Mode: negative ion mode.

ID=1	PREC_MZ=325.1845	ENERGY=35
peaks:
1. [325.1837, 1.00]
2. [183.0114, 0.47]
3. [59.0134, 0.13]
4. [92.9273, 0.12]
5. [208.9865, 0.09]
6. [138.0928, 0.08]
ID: Likely formula C18H30O3S ([M-H]-, ion C18H29O3S-). Class: Benzene and substituted derivatives. This scan alone may not settle the call. Eluted at 1351 s.
Peak assignments: 325.1837 precursor; 183.0114 C8H7O3S-; 59.0134 C2H3O2-
Structure candidates for C18H30O3S [M-H]-, most likely first: 4-dodecan-3-ylbenzenesulfonic acid, CCCCCCCCCC(CC)c1ccc(S(=O)(=O)O)cc1 (10%); 4-dodecan-2-ylbenzenesulfonic acid, CCCCCCCCCCC(C)c1ccc(S(=O)(=O)O)cc1 (6%); Dodecylbenzenesulfonic acid, CCCCCCCCCCCCc1ccc(S(=O)(=O)O)cc1 (5%); 4-dodecan-4-ylbenzenesulfonic acid, CCCCCCCCC(CCC)c1ccc(S(=O)(=O)O)cc1 (3%); 4-dodecan-5-ylbenzenesulfonic acid, CCCCCCCC(CCCC)c1ccc(S(=O)(=O)O)cc1 (3%); not listed (73%)

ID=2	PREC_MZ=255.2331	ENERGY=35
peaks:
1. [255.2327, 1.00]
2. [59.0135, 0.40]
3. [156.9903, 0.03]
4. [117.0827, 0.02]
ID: Likely formula C16H32O2 ([M-H]-, ion C16H31O2-). Eluted at 1352 s.
Peak assignments: 255.2327 precursor; 59.0135 C2H3O2-
Structure candidates for C16H32O2 [M-H]-, most likely first: tetradecan-2-yl acetate, CCCCCCCCCCCCC(C)OC(C)=O (8%); Tetradecyl acetate, CCCCCCCCCCCCCCOC(C)=O (6%); tetradecan-6-yl acetate, CCCCCCCCC(CCCCC)OC(C)=O (6%); tetradecan-7-yl acetate, CCCCCCCC(CCCCCC)OC(C)=O (6%); not listed (74%)

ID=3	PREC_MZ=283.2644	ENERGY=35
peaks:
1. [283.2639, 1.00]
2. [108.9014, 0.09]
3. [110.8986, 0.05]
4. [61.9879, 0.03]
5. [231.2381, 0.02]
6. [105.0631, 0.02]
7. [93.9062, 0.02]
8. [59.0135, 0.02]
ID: Best ion formula, uncertain: C18H35O2-. This scan alone may not settle the call. Eluted at 1352 s.

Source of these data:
Organism or sample type: Vibrio cholerae
Instrument: Thermo Fusion Orbitrap
Method: hilic neg
Strain: N16961 background
Material: bacterial cells
This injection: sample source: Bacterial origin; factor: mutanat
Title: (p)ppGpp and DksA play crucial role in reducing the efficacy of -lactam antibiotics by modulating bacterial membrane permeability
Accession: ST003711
